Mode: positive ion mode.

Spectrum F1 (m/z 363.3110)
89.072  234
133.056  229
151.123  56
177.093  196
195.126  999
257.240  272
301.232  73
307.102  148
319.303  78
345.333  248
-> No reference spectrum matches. No confident formula. By mass alone: 151.123 C9H15N2+, 89.072 C3H9N2O+. Eluted at 18.1 min.

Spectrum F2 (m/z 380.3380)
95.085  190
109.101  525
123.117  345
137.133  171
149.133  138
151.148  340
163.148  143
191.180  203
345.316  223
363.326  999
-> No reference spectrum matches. No confident formula. By mass alone: 163.148 C12H19+, 151.148 C11H19+, 149.133 C11H17+, 137.133 C10H17+, 123.117 C9H15+, 109.101 C8H13+, 95.085 C7H11+. Eluted at 18.2 min.

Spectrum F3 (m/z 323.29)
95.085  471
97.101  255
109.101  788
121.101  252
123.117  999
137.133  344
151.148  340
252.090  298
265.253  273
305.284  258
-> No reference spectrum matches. No confident formula. By mass alone: 123.117 C9H15+, 121.101 C9H13+, 109.101 C8H13+, 97.101 C7H13+, 95.085 C7H11+. Eluted at 18.4 min.

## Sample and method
Source: Homo sapiens
Mass spectrometer: LTQ Orbitrap Velos
Method: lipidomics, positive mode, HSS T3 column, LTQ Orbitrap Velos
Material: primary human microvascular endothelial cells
Treatment: mock infection
Time: 36 h
Extract: MPLEx chloroform phase (lipids)
Data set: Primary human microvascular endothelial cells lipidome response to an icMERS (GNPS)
